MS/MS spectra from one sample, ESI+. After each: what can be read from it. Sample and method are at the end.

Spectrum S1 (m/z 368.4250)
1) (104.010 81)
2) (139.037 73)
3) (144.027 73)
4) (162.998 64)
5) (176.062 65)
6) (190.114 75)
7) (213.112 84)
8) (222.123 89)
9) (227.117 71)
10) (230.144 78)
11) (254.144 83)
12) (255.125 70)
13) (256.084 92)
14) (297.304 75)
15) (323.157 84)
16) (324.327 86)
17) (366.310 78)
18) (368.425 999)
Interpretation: Ion formula probably C25H54N+. A better scan would help confirm this. Eluted at 738 s.

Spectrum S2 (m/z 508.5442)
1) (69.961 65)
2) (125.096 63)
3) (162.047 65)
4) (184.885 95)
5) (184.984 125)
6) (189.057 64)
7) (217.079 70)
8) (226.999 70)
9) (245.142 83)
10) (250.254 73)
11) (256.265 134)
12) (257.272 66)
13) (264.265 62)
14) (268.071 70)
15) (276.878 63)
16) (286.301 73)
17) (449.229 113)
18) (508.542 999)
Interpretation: Ion formula probably C34H70NO+. A better scan would help confirm this. Eluted at 691 s.

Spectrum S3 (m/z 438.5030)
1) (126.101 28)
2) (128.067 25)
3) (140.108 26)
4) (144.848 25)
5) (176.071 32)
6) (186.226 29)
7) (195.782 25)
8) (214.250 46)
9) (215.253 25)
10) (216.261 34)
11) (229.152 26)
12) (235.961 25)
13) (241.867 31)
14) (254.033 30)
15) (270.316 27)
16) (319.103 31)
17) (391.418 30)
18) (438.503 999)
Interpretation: Ion formula probably C30H64N+. Eluted at 654 s.

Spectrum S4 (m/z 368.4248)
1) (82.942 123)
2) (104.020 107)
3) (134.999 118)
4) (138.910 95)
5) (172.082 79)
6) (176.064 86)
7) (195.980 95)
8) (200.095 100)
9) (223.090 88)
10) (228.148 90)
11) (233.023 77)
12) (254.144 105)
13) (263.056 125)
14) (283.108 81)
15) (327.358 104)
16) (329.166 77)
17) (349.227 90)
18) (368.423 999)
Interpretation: Ion formula probably C25H54N+. Eluted at 740 s.

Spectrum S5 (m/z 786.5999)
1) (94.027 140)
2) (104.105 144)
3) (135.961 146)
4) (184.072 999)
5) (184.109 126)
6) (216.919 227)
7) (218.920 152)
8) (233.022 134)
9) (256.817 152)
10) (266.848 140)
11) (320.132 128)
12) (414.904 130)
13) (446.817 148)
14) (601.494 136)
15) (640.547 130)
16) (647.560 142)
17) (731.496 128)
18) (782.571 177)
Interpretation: Ion formula probably C44H85NO8P+. Eluted at 701 s.

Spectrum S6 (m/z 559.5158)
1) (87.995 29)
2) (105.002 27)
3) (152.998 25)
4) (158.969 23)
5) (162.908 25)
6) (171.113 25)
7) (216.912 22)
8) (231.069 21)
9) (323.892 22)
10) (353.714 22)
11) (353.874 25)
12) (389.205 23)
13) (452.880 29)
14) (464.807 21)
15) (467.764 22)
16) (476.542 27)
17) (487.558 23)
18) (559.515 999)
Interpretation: Ion formula probably C34H68N2NaO2+. Another ion of the same compound would help confirm this. Eluted at 633 s.

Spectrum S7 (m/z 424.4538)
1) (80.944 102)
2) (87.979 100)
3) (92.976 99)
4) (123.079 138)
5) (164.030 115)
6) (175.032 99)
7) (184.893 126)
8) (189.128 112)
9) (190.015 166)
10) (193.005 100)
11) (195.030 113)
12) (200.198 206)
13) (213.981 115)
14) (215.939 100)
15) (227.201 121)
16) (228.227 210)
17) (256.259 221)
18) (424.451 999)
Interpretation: Ion formula probably C28H58NO+. A better scan would help confirm this. Much of the strong signal is not assigned to this ion. Eluted at 739 s.

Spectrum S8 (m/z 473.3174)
1) (119.081 56)
2) (131.974 63)
3) (135.110 63)
4) (173.035 64) = C7H10O3P+
5) (181.084 55)
6) (249.069 295)
7) (286.695 59)
8) (305.128 815) = C17H22O3P+
9) (306.129 127)
10) (307.133 66)
11) (326.288 80)
12) (361.192 999) = C21H30O3P+
13) (362.195 247)
14) (362.264 77)
15) (363.208 81) = C21H32O3P+
16) (417.256 128) = C25H38O3P+ loss of C4H8
17) (418.246 77)
18) (471.361 67)
Interpretation: C29H46O3P+; most likely C29H45O3P as [M+H]+. No structure assigned. Likely class: Benzene and substituted derivatives. Eluted at 583 s.
Structure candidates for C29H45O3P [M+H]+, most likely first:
CC(C)(C)c1ccc(OP(C)(=O)Oc2ccc(C(C)(C)C)cc2C(C)(C)C)c(C(C)(C)C)c1: 25%
bis(2,4-ditert-butylphenyl) methyl phosphite, COP(Oc1ccc(C(C)(C)C)cc1C(C)(C)C)Oc1ccc(C(C)(C)C)cc1C(C)(C)C: 14%
Cc1cc(C(C)(C)C)c(OP(O)Oc2ccc(C(C)(C)C)cc2C(C)(C)C)c(C(C)(C)C)c1: 11%
other: 50%

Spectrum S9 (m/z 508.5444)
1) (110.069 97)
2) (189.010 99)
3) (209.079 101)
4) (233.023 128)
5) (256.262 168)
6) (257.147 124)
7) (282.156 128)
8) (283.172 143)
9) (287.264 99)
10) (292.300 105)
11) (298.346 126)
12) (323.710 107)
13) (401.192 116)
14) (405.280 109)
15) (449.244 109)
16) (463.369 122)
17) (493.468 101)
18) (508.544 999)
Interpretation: Ion formula probably C34H70NO+. Eluted at 567 s.

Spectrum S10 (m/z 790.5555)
1) (86.095 123) = C5H12N+
2) (95.085 113) = C7H11+
3) (97.104 116)
4) (123.117 135) = C9H15+
5) (136.006 113)
6) (146.983 146) = C4H4O4P+
7) (184.072 999)
8) (226.982 121)
9) (343.763 100)
10) (364.163 113)
11) (402.233 100)
12) (445.286 130)
13) (585.506 102) = C35H69O6+
14) (722.561 364)
15) (723.555 267) = C39H80O9P+ loss of C3HNO
16) (731.508 128) = C39H74NO9P+•
17) (732.498 172) = C39H73O10P+•
18) (787.578 102)
Interpretation: Ion formula probably C42H81NO10P+. Likely class: Glycerophospholipids. Eluted at 655 s.

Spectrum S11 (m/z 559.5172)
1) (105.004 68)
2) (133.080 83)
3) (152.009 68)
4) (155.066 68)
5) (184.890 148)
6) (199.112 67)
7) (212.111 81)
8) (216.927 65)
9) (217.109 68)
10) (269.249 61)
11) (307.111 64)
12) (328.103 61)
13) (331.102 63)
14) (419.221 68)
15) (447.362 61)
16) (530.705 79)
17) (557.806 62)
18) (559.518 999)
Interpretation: Ion formula probably C34H68N2NaO2+. Another ion of the same compound would help confirm this. Eluted at 627 s.

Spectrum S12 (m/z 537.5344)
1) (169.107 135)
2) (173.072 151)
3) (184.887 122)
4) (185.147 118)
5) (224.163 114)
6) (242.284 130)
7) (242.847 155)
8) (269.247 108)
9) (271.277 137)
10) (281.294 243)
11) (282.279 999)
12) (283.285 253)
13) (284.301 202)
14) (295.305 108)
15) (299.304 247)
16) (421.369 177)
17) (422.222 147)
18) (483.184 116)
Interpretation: Ion formula probably C34H69N2O2+. Eluted at 627 s.

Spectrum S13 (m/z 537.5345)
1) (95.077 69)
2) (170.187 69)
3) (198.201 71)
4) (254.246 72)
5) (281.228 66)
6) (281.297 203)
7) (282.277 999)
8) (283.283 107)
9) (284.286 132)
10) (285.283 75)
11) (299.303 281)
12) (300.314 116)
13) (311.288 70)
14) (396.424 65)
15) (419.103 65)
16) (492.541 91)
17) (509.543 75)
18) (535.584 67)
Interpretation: C34H69N2O2+; most likely C34H68N2O2 as [M+H]+. No structure assigned. Eluted at 626 s.

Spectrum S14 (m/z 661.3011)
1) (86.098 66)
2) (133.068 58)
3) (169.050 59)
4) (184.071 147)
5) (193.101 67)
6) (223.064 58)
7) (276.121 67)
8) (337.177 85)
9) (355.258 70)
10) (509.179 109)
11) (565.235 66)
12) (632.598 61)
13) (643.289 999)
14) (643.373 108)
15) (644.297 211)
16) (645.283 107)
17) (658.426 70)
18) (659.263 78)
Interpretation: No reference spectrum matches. Candidate ion formulas, none certain: C39H41N4O6+ (score 0.18, explains 67%). Neutral losses: H2O to 643.289. Eluted at 582 s.

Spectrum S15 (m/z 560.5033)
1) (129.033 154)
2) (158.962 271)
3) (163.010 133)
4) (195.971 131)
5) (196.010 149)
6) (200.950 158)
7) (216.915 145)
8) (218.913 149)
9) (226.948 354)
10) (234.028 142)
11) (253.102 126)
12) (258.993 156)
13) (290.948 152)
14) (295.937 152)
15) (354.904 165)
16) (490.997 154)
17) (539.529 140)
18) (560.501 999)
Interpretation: Ion formula probably C34H67NNaO3+. Another ion of the same compound would help confirm this. Much of the strong signal is not assigned to this ion. Eluted at 746 s.

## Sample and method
Source: Homo sapiens
Instrument: maXis
Preparation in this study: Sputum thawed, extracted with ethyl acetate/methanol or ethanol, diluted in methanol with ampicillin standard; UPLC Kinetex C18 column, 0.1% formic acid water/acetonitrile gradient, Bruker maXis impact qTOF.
Material: sputum
Method: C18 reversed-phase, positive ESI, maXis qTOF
Project: Cross Sectional CF Sputum Samples
Repository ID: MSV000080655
